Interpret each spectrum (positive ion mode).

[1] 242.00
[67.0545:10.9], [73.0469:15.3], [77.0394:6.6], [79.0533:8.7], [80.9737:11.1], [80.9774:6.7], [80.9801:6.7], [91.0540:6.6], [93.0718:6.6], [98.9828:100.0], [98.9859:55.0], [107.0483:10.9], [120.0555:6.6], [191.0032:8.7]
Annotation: Reads as inorganic or metal-containing ion. This scan alone may not settle the call. Retention 64 s.

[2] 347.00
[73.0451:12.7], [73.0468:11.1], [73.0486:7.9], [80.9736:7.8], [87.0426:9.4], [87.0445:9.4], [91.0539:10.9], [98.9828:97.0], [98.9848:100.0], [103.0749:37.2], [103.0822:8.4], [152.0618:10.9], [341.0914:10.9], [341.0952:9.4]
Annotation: Reads as inorganic or metal-containing ion. This scan alone may not settle the call. Retention 66 s.

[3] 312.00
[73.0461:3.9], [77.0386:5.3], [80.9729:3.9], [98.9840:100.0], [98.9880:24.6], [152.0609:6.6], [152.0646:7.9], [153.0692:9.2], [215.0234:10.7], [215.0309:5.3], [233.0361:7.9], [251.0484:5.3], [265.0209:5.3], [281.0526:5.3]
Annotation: Reads as inorganic or metal-containing ion. This scan alone may not settle the call. Retention 63 s.

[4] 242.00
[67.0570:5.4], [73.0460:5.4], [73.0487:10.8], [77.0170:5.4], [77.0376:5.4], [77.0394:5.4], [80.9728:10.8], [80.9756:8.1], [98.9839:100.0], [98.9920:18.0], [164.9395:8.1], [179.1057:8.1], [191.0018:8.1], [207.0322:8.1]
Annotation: Reads as inorganic or metal-containing ion. This scan alone may not settle the call. Retention 61 s.

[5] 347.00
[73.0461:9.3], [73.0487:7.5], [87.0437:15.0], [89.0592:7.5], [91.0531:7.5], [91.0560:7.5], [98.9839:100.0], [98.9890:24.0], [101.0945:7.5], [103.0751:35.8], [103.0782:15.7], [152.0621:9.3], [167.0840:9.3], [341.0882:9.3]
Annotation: Reads as inorganic or metal-containing ion. This scan alone may not settle the call. Retention 62 s.

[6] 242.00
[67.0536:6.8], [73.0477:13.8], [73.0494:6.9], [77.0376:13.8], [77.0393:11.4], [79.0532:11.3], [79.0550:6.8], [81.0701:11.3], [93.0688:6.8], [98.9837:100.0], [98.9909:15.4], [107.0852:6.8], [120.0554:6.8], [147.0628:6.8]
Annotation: Reads as inorganic or metal-containing ion. This scan alone may not settle the call. Retention 67 s.

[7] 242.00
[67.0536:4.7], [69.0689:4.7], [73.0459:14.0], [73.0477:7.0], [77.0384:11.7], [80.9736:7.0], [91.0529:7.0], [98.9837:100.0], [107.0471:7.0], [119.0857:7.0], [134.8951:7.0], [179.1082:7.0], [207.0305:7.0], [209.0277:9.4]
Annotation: Reads as inorganic or metal-containing ion. This scan alone may not settle the call. Retention 64 s.

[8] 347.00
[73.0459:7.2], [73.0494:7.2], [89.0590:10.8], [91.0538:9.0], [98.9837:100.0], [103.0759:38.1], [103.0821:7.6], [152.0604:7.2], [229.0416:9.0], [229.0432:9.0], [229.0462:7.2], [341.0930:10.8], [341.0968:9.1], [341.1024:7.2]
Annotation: Reads as inorganic or metal-containing ion. This scan alone may not settle the call. Retention 67 s.

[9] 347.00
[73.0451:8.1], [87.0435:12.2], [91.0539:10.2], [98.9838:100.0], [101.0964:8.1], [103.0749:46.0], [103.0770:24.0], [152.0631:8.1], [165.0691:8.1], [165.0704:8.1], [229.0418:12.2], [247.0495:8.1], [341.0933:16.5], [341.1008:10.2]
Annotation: Reads as inorganic or metal-containing ion. This scan alone may not settle the call. Retention 63 s.

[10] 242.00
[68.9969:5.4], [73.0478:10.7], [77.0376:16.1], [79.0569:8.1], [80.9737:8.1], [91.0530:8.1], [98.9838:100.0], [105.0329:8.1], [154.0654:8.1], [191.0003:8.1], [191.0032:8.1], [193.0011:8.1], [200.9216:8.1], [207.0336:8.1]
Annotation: Reads as inorganic or metal-containing ion. This scan alone may not settle the call. Retention 62 s.

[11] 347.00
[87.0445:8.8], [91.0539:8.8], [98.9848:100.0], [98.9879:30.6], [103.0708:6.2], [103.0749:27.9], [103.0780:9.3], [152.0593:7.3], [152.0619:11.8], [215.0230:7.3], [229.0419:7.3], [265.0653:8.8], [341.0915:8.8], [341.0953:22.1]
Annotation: Reads as inorganic or metal-containing ion. This scan alone may not settle the call. Retention 70 s.

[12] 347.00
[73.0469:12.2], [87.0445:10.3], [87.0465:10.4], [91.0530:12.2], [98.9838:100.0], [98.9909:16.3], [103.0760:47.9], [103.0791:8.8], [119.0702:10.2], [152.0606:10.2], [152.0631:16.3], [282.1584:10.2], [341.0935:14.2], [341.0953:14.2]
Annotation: Reads as inorganic or metal-containing ion. This scan alone may not settle the call. Retention 70 s.

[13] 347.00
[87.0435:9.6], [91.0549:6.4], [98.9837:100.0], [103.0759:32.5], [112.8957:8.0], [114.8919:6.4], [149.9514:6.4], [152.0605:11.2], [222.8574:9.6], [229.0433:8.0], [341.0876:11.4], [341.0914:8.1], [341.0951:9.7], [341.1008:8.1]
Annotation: Reads as inorganic or metal-containing ion. This scan alone may not settle the call. Retention 71 s.

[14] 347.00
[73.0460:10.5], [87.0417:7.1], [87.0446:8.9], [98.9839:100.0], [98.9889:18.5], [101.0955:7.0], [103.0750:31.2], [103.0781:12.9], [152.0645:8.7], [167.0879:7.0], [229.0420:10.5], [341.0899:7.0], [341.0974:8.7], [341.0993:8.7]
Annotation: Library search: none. Formula: undetermined. Low-mass fragments fit 103.0750 C5H11O2+, 87.0446 C4H7O2+. Retention 61 s.

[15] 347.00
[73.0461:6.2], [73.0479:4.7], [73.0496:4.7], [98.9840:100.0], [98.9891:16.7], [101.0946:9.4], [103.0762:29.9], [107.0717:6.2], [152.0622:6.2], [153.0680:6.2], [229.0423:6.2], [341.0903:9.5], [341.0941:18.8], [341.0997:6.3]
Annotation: Reads as inorganic or metal-containing ion. This scan alone may not settle the call. Retention 61 s.

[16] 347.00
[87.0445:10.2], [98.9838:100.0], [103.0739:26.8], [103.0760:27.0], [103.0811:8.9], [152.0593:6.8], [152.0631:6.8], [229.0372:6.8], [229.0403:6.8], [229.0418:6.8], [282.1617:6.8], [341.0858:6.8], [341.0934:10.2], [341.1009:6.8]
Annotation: Reads as inorganic or metal-containing ion. This scan alone may not settle the call. Retention 65 s.

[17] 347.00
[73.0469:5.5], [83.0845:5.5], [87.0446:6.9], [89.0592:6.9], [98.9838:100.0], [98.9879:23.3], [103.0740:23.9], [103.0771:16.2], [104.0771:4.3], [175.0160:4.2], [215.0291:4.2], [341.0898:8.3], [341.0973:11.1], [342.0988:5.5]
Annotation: Reads as inorganic or metal-containing ion. This scan alone may not settle the call. Retention 67 s.

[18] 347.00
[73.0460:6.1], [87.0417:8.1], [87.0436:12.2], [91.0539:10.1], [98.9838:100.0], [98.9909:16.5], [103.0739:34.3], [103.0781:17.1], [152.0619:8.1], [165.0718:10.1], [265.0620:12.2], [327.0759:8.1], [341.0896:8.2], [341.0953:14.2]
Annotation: Reads as inorganic or metal-containing ion. This scan alone may not settle the call. Retention 69 s.

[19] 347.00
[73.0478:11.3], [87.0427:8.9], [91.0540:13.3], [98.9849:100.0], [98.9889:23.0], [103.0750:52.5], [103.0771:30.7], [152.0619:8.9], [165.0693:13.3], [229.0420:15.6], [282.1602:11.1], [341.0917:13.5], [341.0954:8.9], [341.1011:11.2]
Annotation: Reads as inorganic or metal-containing ion. This scan alone may not settle the call. Retention 66 s.

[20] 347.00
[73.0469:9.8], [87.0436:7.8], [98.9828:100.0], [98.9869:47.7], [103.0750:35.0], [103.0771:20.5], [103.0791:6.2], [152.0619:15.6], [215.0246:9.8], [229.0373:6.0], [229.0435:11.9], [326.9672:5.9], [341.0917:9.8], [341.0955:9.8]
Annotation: Reads as inorganic or metal-containing ion. This scan alone may not settle the call. Retention 64 s.

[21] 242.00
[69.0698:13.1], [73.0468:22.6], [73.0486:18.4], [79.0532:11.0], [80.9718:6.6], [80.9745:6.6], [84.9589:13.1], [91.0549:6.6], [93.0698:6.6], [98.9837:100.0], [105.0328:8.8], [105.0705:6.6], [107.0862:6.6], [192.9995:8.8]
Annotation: Reads as inorganic or metal-containing ion. This scan alone may not settle the call. Retention 71 s.

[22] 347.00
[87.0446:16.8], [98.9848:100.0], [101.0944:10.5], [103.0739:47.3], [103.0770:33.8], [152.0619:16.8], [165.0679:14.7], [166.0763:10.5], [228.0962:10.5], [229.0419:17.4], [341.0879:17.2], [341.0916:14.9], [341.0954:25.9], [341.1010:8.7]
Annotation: Reads as inorganic or metal-containing ion. This scan alone may not settle the call. Retention 65 s.

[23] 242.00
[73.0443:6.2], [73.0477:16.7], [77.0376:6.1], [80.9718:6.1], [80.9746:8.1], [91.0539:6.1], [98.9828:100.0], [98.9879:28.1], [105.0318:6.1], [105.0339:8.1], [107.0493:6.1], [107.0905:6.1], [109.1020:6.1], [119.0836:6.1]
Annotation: Reads as inorganic or metal-containing ion. This scan alone may not settle the call. Retention 70 s.

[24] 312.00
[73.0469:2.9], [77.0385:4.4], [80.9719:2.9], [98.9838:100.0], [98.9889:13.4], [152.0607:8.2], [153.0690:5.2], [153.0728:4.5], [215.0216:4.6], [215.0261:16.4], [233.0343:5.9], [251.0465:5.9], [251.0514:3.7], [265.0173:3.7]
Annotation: Reads as inorganic or metal-containing ion. This scan alone may not settle the call. Retention 64 s.

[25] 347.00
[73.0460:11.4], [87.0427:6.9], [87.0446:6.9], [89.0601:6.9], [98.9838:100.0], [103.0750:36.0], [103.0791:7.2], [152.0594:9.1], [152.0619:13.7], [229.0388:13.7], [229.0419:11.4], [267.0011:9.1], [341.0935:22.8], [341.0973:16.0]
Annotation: Reads as inorganic or metal-containing ion. This scan alone may not settle the call. Retention 62 s.

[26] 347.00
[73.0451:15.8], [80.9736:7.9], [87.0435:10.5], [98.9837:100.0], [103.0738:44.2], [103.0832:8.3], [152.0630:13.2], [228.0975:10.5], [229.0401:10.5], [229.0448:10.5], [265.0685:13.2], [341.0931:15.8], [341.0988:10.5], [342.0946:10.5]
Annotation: Reads as inorganic or metal-containing ion. This scan alone may not settle the call. Retention 69 s.

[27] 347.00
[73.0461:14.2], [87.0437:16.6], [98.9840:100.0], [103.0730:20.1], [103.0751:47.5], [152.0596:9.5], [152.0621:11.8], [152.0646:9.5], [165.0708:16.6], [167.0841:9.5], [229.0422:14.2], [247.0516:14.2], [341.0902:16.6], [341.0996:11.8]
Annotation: Reads as inorganic or metal-containing ion. This scan alone may not settle the call. Retention 63 s.

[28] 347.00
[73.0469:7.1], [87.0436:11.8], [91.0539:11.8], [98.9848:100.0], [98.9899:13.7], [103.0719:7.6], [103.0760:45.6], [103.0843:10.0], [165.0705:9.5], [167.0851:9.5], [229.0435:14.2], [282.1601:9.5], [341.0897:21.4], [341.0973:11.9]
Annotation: Reads as inorganic or metal-containing ion. This scan alone may not settle the call. Retention 69 s.

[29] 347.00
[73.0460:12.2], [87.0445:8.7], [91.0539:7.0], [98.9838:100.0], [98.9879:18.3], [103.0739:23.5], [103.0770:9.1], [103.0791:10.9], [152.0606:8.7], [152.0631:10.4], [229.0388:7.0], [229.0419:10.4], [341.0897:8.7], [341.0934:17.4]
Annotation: Reads as inorganic or metal-containing ion. This scan alone may not settle the call. Retention 61 s.

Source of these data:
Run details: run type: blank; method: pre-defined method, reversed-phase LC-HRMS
Tags: Network
